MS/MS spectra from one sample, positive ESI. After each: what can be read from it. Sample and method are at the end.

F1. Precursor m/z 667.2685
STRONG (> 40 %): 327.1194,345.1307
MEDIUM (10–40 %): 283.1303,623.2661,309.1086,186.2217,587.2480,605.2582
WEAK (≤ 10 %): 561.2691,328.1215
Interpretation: Formula: undetermined. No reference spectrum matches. RT 2.1 min.

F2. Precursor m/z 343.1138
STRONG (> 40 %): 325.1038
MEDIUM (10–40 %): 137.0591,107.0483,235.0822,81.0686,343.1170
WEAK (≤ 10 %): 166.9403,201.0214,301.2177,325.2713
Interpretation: Likely formula C17H20O6 ([M+Na]+, ion C17H20NaO6+). This ion alone may not settle the call. RT 2.3 min.
Peak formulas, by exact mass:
137.0591 C8H9O2+
325.1038 C17H18NaO5+ loss of H2O
343.1170 C17H20NaO6+ (precursor)

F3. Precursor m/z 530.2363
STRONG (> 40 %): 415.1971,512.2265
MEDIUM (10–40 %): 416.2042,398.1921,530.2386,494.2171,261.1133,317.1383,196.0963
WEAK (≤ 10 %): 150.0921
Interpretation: Mass differences fit H2O to 512.2265, 2 H2O to 494.2171, C5H8O4 to 398.1921. Ranked ion formulas (unconfirmed): C32H36NO4S+, score 0.25; C23H36N3O11+, score 0.11. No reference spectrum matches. RT 2.4 min.

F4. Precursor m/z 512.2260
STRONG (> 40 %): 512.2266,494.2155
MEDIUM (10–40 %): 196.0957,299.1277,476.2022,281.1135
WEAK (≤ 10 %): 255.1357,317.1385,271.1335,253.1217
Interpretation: Tentative composition C28H34NO8+. RT 2.5 min.
Peak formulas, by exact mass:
196.0957 C10H14NO3+
253.1217 C17H17O2+
255.1357 C17H19O2+
271.1335 C17H19O3+
281.1135 C18H17O3+
299.1277 C18H19O4+
317.1385 C18H21O5+
476.2022 C28H30NO6+ loss of 2 H2O
494.2155 C28H32NO7+ loss of H2O
512.2266 C28H34NO8+ (precursor)

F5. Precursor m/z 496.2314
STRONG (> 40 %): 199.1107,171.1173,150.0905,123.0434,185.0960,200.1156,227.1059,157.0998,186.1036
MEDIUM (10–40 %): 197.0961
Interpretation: Tentative composition C28H34NO7+. This scan alone may not settle the call. RT 3.0 min.
Peak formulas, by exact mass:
123.0434 C7H7O2+
150.0905 C9H12NO+
157.0998 C12H13+
171.1173 C13H15+
185.0960 C13H13O+
197.0961 C14H13O+
199.1107 C14H15O+
227.1059 C15H15O2+

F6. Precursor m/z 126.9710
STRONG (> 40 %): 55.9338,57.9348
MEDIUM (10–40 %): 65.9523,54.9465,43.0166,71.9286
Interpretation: Reads as inorganic or metal-containing ion. RT 3.3 min.

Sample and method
Source: Penicillium atrosanguineum
Acquired on: 6545 Q-TOF LC/MS
Study design: Wild type Penicillium species were grown on different media to find what triggers production of the pigment phoenicin. Runs cover several media for P. atrosanguineum, and CY30 versus CY90 media for four species.
Genotype: wild type
Extract: methanol 1:1
Time: 11 days
Strain: 34669
Medium: liquid CYA
Data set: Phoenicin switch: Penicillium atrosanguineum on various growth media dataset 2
